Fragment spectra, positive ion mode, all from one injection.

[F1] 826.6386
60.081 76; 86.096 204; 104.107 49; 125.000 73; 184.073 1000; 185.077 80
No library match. No confident formula. Low-mass fragments fit 86.096 C5H12N+, 60.081 C3H10N+.

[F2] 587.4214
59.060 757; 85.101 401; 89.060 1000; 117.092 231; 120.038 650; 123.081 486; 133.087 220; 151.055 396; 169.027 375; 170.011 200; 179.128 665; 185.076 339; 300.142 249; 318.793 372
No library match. No confident formula. Low-mass fragments fit 133.087 C6H13O3+, 123.081 C8H11O+, 117.092 C6H13O2+, 89.060 C4H9O2+, 85.101 C6H13+, 59.060 C2H7N2+. Possible markers: 133.087 (polyethylene glycol unit), 89.060 (polyethylene glycol unit).

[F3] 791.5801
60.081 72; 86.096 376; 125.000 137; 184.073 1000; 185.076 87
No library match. No confident formula. Low-mass fragments fit 86.096 C5H12N+, 60.081 C3H10N+.

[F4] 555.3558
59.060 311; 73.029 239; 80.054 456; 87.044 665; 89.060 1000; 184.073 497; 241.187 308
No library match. No confident formula. Low-mass fragments fit 89.060 C4H9O2+, 87.044 C4H7O2+, 73.029 C3H5O2+, 59.060 C2H7N2+. Possible markers: 89.060 (polyethylene glycol unit).

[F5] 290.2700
57.070 83 C4H9+; 58.065 93 C3H8N+; 88.076 36 C4H10NO+; 116.072 50; 122.081 33 C4H12NO3+; 139.076 81; 146.097 46; 242.248 275 C15H32NO+ loss of CH4O2; 244.207 30; 248.993 53; 272.261 50; 277.058 38; 290.269 1000 precursor
[M+H]+ of C16H35NO3; a weak lead is N,N-bis(2-hydroxyethyl)dodecan-1-amine oxide, CCCCCCCCCCCC[N+]([O-])(CCO)CCO or something close to it. Class: Organonitrogen compounds.
Possible structures for C16H35NO3 [M+H]+ (probability): N,N-bis(2-hydroxyethyl)dodecan-1-amine oxide, CCCCCCCCCCCC[N+]([O-])(CCO)CCO (0.63) | not listed (0.37)

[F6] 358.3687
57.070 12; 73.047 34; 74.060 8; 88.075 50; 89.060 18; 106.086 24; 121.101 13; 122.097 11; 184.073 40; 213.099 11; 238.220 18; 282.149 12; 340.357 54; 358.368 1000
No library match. No confident formula. Neutral losses: H2O to 340.357. Low-mass fragments fit 122.097 C8H12N+, 121.101 C9H13+, 106.086 C4H12NO2+, 89.060 C4H9O2+, 88.075 C4H10NO+, 74.060 C3H8NO+, 57.070 C4H9+. Possible markers: 89.060 (polyethylene glycol unit).

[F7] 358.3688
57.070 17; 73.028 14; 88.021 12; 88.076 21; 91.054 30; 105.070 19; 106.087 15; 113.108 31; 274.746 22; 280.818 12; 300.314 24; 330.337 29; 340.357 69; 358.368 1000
Ion formula C22H48NO2+; adduct and structure open.

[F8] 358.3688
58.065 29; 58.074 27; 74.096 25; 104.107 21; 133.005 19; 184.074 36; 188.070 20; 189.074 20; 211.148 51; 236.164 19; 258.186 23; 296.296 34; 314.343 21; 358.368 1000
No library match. No confident formula. Low-mass fragments fit 104.107 C5H14NO+, 74.096 C4H12N+, 58.065 C3H8N+. Possible markers: 104.107 (choline).
